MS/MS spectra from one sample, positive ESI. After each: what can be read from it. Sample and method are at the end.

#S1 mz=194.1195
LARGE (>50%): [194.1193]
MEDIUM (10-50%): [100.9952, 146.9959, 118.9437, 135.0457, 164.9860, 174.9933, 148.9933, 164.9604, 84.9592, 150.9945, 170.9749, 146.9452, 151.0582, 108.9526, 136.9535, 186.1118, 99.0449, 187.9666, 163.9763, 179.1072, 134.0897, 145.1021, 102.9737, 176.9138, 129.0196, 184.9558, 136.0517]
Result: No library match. No confident formula. Losses from the precursor: C3H9N to 135.0457. Retention 14.6 min.

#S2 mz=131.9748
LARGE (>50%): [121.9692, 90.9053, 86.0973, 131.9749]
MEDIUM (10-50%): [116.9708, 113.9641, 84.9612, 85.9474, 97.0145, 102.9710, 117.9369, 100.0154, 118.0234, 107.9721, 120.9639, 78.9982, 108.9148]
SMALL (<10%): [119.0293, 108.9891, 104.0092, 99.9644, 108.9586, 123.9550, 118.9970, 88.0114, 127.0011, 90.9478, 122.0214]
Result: Likely inorganic or metal-containing ion. Confidence 0.80. Retention 13.6 min.

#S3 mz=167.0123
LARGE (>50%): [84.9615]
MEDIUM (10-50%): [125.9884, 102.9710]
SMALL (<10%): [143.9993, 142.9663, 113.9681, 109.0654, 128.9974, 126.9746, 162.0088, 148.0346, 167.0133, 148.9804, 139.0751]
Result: Likely inorganic or metal-containing ion. Confidence 0.80. Retention 14.0 min.

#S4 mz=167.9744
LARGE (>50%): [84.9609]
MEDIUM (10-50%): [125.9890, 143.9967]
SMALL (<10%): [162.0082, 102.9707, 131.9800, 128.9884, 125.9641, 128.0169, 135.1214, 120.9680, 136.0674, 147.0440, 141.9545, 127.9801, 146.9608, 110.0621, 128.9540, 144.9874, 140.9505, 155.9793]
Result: Likely inorganic or metal-containing ion. Confidence 0.80. Retention 14.0 min.

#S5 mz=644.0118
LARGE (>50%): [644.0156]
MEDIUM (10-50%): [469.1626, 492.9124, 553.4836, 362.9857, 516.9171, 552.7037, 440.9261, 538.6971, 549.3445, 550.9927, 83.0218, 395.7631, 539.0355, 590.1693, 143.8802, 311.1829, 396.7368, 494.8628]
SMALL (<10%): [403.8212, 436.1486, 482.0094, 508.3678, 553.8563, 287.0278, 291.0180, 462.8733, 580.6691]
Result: Ion formula probably C21H20BrN9NaO5S2+. Retention 14.8 min.

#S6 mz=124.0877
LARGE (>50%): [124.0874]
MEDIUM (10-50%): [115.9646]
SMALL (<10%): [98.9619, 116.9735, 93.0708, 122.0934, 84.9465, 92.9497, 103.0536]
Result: Ion formula probably C6H10N3+. Retention 13.1 min.

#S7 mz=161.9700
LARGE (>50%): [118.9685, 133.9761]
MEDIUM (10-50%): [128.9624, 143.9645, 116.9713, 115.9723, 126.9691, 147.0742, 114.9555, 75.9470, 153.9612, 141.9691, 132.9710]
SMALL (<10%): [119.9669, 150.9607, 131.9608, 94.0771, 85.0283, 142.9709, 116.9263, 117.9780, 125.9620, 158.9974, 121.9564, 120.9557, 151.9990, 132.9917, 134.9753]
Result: Likely inorganic or metal-containing ion. Confidence 0.65. Retention 13.3 min.

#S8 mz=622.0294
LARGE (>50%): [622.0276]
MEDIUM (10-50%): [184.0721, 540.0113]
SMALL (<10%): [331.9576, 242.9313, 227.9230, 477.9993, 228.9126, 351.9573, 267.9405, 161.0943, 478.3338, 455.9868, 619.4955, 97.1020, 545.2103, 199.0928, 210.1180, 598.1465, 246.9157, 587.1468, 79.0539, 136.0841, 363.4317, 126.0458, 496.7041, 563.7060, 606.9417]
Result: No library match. No confident formula. Retention 13.3 min.

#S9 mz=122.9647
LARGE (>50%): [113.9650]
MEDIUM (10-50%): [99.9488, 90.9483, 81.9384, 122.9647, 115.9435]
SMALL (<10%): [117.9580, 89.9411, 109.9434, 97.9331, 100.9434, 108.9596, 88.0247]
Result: Likely inorganic or metal-containing ion. Confidence 0.80. Retention 13.7 min.

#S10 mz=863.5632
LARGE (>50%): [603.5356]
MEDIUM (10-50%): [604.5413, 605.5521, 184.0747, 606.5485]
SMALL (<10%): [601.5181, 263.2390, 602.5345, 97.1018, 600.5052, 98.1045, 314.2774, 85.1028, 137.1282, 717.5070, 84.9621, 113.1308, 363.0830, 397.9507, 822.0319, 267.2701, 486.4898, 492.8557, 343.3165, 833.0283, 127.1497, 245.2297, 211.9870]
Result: Likely the lipid PI 36:2 (C45H83O13P, [M+H]+). Confidence 0.75. Retention 13.4 min.
Peak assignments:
97.1018 C7H13+
184.0747 C9H12O4+•
263.2390 C18H31O+
267.2701 C18H35O+
603.5356 C39H71O4+
605.5521 C39H73O4+
717.5070 C39H74O9P+ (C6H10O4 lost)

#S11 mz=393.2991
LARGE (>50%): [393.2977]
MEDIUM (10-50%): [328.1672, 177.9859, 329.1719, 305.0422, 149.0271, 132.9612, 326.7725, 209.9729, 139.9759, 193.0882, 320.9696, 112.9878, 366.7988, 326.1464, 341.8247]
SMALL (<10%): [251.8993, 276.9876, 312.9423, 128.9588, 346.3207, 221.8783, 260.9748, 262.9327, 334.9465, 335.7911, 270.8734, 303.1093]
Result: Ion formula probably C22H42NaO4+. Another ion of the same compound would help confirm this. Some main peaks are unassigned, so the spectrum may be mixed. Retention 14.5 min.

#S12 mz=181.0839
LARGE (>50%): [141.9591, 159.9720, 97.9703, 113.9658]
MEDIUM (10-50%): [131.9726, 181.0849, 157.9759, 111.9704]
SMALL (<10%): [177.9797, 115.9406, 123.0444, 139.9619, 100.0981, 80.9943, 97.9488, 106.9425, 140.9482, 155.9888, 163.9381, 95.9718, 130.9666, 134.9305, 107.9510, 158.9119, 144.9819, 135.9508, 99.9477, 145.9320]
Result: Likely inorganic or metal-containing ion. Confidence 0.80. Retention 14.9 min.

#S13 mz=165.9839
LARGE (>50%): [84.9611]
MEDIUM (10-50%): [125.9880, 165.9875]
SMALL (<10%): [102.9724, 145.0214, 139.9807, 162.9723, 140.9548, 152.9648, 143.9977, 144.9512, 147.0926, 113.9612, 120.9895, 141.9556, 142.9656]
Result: Likely inorganic or metal-containing ion. Confidence 0.80. Retention 13.8 min.

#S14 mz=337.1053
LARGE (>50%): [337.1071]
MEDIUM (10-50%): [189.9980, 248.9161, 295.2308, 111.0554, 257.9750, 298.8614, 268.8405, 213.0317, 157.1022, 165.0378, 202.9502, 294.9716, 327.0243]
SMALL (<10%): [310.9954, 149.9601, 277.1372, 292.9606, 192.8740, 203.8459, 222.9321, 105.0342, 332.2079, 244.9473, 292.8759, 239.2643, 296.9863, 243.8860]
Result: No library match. No confident formula. Retention 14.5 min.

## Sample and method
Mass spectrometer: maXis 4G
Run type: blank
Data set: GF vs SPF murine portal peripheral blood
